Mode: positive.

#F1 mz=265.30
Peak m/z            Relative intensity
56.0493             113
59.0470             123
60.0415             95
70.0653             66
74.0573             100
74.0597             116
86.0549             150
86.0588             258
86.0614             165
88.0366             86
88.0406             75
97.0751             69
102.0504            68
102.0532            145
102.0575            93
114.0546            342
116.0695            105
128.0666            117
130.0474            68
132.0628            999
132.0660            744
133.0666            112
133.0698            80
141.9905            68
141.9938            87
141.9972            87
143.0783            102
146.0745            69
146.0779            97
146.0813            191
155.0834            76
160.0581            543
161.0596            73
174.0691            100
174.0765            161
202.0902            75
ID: Low-mass fragments fit 56.0493 C3H6N+. tR 358 s.

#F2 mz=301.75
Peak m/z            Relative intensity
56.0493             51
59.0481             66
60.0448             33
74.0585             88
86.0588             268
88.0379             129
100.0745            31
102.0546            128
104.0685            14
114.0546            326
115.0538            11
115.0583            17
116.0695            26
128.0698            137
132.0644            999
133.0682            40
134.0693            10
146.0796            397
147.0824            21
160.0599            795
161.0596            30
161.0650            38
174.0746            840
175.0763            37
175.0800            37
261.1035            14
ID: Low-mass fragments fit 56.0493 C3H6N+. tR 358 s.

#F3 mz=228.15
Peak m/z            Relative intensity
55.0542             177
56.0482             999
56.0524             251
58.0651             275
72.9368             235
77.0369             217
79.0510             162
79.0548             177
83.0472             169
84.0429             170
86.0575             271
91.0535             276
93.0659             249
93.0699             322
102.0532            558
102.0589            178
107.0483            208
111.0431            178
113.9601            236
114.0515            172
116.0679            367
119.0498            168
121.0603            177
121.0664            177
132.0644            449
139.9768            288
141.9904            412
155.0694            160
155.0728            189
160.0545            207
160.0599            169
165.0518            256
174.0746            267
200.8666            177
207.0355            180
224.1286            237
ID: Low-mass fragments fit 93.0699 C7H9+, 58.0651 C3H8N+, 55.0542 C4H7+. tR 359 s.

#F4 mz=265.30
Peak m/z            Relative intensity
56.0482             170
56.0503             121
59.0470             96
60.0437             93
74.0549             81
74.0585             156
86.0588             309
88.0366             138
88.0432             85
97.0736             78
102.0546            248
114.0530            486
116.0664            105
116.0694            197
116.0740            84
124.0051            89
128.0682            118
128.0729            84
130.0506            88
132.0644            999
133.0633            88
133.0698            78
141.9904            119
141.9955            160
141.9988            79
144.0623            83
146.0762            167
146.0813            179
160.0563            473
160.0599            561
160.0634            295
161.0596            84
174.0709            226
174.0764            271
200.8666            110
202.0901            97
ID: No confident match or formula. tR 359 s.

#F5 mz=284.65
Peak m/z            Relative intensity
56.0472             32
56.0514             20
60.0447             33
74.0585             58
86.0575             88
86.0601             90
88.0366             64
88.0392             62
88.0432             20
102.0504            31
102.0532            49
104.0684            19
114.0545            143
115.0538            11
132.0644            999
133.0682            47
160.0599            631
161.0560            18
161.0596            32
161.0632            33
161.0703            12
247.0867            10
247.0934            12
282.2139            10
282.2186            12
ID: Unassigned. tR 359 s.

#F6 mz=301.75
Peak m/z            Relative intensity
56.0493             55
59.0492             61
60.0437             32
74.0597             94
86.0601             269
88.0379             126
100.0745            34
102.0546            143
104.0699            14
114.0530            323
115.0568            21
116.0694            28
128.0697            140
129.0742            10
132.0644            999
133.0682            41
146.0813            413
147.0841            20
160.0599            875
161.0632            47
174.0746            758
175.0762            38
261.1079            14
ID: Low-mass fragments fit 86.0601 C4H8NO+, 74.0597 C3H8NO+, 59.0492 C3H7O+, 56.0493 C3H6N+. tR 359 s.

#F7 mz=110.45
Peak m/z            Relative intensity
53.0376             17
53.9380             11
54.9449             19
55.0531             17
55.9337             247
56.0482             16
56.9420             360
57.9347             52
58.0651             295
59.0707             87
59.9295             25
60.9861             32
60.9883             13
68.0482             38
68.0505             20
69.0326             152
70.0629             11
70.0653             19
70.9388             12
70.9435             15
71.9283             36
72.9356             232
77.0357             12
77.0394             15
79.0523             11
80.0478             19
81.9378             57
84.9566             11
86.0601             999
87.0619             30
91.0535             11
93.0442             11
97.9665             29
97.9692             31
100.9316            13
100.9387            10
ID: Not annotated. tR 360 s.

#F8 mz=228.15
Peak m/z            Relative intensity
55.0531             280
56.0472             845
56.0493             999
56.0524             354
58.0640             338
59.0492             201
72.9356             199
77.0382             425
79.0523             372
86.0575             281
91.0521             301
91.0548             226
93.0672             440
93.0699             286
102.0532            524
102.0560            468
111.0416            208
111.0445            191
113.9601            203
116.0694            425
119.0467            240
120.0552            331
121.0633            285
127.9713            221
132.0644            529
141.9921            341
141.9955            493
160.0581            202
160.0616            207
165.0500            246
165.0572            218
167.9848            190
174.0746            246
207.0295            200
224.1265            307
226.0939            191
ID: Low-mass fragments fit 93.0699 C7H9+, 77.0382 C6H5+, 56.0493 C3H6N+. tR 360 s.

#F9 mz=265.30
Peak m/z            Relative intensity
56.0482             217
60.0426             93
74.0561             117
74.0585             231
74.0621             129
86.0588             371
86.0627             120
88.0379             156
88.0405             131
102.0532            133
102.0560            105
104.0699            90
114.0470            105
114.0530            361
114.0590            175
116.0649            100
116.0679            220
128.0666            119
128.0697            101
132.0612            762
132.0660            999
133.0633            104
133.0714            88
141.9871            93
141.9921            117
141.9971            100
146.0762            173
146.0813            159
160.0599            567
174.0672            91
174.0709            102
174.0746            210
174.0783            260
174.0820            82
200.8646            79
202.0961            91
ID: Not annotated. tR 360 s.

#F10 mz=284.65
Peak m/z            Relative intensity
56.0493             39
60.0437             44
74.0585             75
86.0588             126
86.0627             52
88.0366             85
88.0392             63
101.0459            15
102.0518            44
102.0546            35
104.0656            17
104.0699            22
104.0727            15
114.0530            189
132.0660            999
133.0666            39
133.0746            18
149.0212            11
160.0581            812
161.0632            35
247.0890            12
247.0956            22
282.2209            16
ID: Unassigned. tR 360 s.

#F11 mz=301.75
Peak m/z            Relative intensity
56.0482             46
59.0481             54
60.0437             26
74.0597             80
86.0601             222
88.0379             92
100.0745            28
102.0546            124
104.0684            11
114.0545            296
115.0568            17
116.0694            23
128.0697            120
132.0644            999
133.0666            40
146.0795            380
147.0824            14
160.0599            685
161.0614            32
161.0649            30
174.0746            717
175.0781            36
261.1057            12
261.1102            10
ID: Low-mass fragments fit 86.0601 C4H8NO+, 74.0597 C3H8NO+. tR 360 s.

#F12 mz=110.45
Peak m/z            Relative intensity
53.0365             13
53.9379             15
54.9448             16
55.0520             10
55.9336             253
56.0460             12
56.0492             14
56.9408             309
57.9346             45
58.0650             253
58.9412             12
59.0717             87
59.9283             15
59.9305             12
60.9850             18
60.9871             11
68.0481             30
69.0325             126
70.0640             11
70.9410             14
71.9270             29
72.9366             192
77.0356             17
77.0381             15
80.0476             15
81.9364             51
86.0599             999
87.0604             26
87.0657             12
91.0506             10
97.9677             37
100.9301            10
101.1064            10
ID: No confident match or formula. tR 360 s.

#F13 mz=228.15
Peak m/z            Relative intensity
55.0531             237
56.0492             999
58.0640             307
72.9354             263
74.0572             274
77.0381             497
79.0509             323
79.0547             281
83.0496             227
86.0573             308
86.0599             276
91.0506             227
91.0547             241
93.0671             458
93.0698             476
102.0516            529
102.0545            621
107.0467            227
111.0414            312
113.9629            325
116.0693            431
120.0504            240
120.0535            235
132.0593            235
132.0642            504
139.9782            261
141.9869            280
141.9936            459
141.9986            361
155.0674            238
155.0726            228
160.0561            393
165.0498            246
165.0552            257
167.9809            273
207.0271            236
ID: Low-mass fragments fit 93.0698 C7H9+, 91.0547 C7H7+, 79.0547 C6H7+, 56.0492 C3H6N+. tR 360 s.

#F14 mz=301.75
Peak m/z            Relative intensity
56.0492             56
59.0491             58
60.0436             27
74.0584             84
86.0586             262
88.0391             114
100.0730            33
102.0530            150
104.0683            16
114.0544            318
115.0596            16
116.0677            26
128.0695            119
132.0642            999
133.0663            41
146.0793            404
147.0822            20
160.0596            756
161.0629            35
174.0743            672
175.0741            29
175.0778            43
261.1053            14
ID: Low-mass fragments fit 88.0391 C3H6NO2+, 59.0491 C3H7O+, 56.0492 C3H6N+. tR 360 s.

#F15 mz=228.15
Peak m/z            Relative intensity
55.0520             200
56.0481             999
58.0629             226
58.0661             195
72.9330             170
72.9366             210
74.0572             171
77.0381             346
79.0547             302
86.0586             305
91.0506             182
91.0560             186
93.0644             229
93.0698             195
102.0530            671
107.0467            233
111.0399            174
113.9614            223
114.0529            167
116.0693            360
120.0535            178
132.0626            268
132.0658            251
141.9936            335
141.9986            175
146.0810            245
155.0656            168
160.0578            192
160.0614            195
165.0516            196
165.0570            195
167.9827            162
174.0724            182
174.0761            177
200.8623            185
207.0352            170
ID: Low-mass fragments fit 93.0698 C7H9+, 79.0547 C6H7+. tR 361 s.

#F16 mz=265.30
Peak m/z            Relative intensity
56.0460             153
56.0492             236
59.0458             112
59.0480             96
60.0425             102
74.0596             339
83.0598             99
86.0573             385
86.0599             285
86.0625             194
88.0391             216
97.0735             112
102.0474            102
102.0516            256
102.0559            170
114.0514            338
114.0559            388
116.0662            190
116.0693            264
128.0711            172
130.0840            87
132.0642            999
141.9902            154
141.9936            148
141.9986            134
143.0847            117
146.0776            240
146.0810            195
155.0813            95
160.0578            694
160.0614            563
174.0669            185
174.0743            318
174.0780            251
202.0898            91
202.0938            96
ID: Low-mass fragments fit 56.0492 C3H6N+. tR 361 s.

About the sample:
Study organism: Water
Material: drinking water passive sampler extract
Method: in-house method, reversed-phase LC-HRMS
Repository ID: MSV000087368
